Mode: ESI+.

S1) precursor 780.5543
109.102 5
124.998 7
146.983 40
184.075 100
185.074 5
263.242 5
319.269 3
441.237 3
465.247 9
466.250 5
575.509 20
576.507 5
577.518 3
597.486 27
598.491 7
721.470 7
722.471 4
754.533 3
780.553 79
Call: Ion formula probably C42H80NNaO8P+. Likely class: Glycerophospholipids. Estimated probability 0.62. Retention time: 9.7 min.
Peaks:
- 109.102 C8H13+
- 466.250 C19H42NNaO8P+
- 575.509 C37H67O4+
- 722.471 C38H70NNaO8P+ (loss of C4H10)
- 780.553 precursor

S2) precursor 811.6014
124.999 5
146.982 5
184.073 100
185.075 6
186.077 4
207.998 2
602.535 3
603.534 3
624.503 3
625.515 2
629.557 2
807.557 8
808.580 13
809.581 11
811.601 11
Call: A weak lead: PC 38:4, C46H84NO8P, [M+H]+. The selected precursor is its M+1 isotope peak. Estimated probability 0.64. Retention time: 11.3 min.

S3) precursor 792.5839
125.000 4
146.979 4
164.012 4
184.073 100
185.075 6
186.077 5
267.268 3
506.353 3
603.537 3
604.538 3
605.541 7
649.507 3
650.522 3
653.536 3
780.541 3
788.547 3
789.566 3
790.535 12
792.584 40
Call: Ion formula probably C46H83NO7P+. This scan alone may not settle the call. Estimated probability 0.69. Retention time: 11.1 min.

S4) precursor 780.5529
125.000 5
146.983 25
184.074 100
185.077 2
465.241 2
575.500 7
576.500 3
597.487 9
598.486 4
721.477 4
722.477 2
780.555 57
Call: Ion formula probably C42H80NNaO8P+. Likely class: Glycerophospholipids. Estimated probability 0.62. Retention time: 10.2 min.

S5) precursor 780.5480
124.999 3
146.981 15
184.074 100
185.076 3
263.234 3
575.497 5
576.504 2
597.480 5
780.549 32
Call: Ion formula probably C42H80NNaO8P+. Likely class: Glycerophospholipids. Estimated probability 0.62. Retention time: 10.7 min.
Peaks:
- 146.981 C2H5NaO4P+
- 780.549 precursor

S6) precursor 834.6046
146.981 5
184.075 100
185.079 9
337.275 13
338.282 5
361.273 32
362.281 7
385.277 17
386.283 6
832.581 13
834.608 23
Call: Ion C48H85NO8P+, likely [M+H]+ of C48H84NO8P; structure open. Likely class: Glycerophospholipids. Estimated probability 0.81. Retention time: 11.7 min.
Peaks:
- 337.275 C21H37O3+
- 361.273 C23H37O3+
- 834.608 precursor

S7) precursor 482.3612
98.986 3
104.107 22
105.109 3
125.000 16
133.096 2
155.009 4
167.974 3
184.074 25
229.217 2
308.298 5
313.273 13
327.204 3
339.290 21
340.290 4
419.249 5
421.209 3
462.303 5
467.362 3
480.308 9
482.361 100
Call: A weak lead: LPC O-16:0, C24H52NO6P, [M+H]+. Estimated probability 0.70. Retention time: 8.0 min.
Peaks:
- 98.986 H4O4P+
- 104.107 C5H14NO+
- 155.009 C3H8O5P+
- 229.217 C14H29O2+
- 313.273 C19H37O3+
- 339.290 C21H39O3+
- 482.361 precursor

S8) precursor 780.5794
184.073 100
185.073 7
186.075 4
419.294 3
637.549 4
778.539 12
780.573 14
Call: Ion formula probably C45H81NO7P+. Retention time: 12.1 min.

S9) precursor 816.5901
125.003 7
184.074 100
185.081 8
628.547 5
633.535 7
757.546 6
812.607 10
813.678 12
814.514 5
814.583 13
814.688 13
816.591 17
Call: Ion formula probably C46H84NNaO7P+. Likely class: Glycerophospholipids. This scan alone may not settle the call. Estimated probability 0.70. Retention time: 11.7 min.

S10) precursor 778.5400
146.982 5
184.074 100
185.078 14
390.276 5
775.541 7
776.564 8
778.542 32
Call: Likely the lipid PC 36:6 (C44H76NO8P, [M+H]+). Estimated probability 0.73. Retention time: 11.8 min.

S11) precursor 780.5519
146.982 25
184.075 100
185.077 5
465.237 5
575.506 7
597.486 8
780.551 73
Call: Ion formula probably C42H80NNaO8P+. Likely class: Glycerophospholipids. Estimated probability 0.62. Retention time: 9.2 min.
Peaks:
- 146.982 C2H5NaO4P+
- 465.237 C23H39NaO6P+
- 780.551 precursor

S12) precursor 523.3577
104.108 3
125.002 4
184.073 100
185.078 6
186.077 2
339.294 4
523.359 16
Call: Ion formula C26H53NO7P+; adduct and structure open. Likely class: Glycerophospholipids. The selected precursor is its M+1 isotope peak. Estimated probability 0.95. Retention time: 7.9 min.

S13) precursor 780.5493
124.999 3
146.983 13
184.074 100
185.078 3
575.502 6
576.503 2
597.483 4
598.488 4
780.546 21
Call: Ion formula probably C42H80NNaO8P+. Likely class: Glycerophospholipids. Estimated probability 0.62. Retention time: 11.3 min.

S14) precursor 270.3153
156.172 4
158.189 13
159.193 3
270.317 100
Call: [M]+ of C18H40N; best candidate, uncertain: Dimethyldioctylammonium, CCCCCCCC[N+](C)(C)CCCCCCCC. Likely class: Organonitrogen compounds. This scan alone may not settle the call. Estimated probability 0.57. Retention time: 7.5 min.
Peaks:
- 158.189 C10H24N+
- 270.317 precursor
Chance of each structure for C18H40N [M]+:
- Dimethyldioctylammonium, CCCCCCCC[N+](C)(C)CCCCCCCC (57%)
- other (43%)

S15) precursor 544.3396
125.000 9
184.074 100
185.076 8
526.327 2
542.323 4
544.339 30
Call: A weak lead: LPC 20:4, C28H50NO7P, [M+H]+. Estimated probability 0.53. Retention time: 7.5 min.

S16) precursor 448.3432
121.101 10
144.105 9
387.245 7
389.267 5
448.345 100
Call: Ion formula probably C27H46NO4+. Retention time: 8.1 min.

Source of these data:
Species: Homo sapiens
Instrument: maXis
Run details: material: lung tissue; extract: ethyl acetate:methanol:water 2:2:1; clinical group: cystic fibrosis
Study: Cystic Fibrosis Human lung tissue
Accession: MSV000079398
